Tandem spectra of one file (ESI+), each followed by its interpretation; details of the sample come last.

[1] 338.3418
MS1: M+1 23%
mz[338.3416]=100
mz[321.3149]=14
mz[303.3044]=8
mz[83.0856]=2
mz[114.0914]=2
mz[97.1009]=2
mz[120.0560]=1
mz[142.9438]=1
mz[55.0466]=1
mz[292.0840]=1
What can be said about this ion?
Mass differences fit NH3 to 321.3149, H2O + NH3 to 303.3044. Peaks explained: 321.3149 C22H41O+, 303.3044 C22H39+, 114.0914 C6H12NO+, 97.1009 C7H13+, 83.0856 C6H11+. Tentatively the lipid FA 22:1 amide (C22H43NO, [M+H]+). Observed at 563 s. CE 23.

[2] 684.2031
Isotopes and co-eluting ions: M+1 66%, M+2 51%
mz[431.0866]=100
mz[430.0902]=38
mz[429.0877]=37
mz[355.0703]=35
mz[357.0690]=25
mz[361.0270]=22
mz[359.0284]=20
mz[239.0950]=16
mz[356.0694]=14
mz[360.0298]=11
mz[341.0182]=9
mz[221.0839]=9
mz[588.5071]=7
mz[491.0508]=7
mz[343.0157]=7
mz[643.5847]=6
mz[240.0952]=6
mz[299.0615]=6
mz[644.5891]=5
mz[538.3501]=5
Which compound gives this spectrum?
Reads as siloxane background ion. A better scan would help confirm this. Observed at 561 s. CE 23.

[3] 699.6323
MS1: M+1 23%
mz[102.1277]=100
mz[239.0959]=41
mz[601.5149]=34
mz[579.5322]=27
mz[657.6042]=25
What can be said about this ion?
Tentative composition C42H84NO6+. What was isolated is the M+1 isotope of that ion. Observed at 556 s. CE 23.

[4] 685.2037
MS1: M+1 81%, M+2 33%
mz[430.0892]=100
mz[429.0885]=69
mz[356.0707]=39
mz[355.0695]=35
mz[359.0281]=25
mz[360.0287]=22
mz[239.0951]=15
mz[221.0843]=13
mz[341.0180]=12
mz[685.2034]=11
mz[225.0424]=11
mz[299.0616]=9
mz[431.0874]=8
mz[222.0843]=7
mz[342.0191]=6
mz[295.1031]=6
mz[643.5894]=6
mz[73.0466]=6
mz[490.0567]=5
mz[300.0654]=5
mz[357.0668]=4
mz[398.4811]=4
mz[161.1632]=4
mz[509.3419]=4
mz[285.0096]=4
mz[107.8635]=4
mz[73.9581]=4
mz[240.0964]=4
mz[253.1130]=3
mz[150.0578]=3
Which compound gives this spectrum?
Reads as siloxane background ion. Observed at 561 s. CE 23.

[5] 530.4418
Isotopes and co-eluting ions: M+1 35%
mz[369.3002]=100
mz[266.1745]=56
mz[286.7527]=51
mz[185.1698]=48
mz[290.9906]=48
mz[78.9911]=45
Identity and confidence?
Tentative composition C30H60NO6+. A better scan would help confirm this. Observed at 556 s. CE 23.

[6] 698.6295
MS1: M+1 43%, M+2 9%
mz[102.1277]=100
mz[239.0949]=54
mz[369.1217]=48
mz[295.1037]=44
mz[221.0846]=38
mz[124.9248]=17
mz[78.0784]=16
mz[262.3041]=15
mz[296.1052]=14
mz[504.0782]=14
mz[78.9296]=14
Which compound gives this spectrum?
Tentative composition C42H84NO6+. A better scan would help confirm this. Observed at 556 s. CE 23.

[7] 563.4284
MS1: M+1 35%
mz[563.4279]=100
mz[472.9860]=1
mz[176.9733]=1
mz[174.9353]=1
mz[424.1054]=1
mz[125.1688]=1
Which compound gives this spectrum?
Tentative composition C32H60NaO6+. A better scan would help confirm this. Observed at 555 s. CE 23.

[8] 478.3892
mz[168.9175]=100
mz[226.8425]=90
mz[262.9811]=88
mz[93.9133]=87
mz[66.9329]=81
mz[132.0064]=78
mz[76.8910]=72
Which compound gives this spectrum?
Tentative composition C29H52NO4+. A better scan would help confirm this. Much of the strong signal is not assigned to this ion. The spectrum may be mixed. Observed at 560 s. CE 23.

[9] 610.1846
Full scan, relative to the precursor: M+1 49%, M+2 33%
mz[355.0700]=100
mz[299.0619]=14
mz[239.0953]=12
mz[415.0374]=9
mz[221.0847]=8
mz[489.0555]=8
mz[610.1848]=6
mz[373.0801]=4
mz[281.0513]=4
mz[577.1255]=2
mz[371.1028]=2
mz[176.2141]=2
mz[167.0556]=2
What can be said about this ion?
Reads as siloxane background ion. Observed at 558 s. CE 23.

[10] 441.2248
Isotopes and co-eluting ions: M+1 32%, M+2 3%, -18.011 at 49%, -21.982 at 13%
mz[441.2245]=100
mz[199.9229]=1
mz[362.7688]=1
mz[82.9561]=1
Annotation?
Tentative composition C24H34NaO6+. This ion alone may not settle the call. Observed at 560 s. CE 23.

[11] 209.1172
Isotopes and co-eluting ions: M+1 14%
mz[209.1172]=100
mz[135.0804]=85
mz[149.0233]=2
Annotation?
Ion C12H17O3+, likely [M+H]+ of C12H16O3; structure open. Observed at 557 s. CE 23.

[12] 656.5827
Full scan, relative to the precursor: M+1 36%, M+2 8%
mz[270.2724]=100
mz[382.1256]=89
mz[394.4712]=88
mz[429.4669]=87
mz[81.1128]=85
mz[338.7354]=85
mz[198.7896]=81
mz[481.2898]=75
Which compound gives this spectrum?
Tentative composition C39H78NO6+. A better scan would help confirm this. Much of the strong signal is not assigned to this ion. Observed at 558 s. CE 23.

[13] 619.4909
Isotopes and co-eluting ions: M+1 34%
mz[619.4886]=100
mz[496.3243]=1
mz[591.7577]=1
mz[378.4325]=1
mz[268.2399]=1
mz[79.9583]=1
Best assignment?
Ion formula C36H68NaO6+; adduct and structure open. This ion alone may not settle the call. Observed at 559 s. CE 23.

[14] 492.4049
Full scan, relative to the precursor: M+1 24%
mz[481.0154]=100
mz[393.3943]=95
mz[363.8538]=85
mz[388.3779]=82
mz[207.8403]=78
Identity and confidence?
Tentative composition C30H54NO4+. A better scan would help confirm this. Much of the strong signal is not assigned to this ion. Observed at 559 s. CE 23.

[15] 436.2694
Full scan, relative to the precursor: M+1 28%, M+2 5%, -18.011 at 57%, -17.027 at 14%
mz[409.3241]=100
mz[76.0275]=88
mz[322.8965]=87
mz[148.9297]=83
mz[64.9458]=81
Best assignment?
Tentative composition C24H38NO6+. A better scan would help confirm this. Much of the strong signal is not assigned to this ion. Observed at 561 s. CE 23.

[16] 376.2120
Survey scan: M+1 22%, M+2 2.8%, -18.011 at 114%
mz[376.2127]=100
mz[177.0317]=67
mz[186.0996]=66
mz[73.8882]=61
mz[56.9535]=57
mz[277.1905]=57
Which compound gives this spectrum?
Tentative composition C21H30NO5+. A better scan would help confirm this. Much of the strong signal is not assigned to this ion. Observed at 559 s. CE 23.

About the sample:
Organism or sample type: Homo sapiens
Instrument: Thermo Orbitrap Exploris 240
Preparation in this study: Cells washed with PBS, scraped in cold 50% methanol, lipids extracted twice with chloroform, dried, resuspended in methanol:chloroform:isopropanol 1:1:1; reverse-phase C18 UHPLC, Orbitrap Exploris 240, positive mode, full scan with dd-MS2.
Time: 48 hours post infection
Strain: HFF-hTERT fibroblasts
Material: cultured fibroblast cells
Treatment: mock infection
Sample: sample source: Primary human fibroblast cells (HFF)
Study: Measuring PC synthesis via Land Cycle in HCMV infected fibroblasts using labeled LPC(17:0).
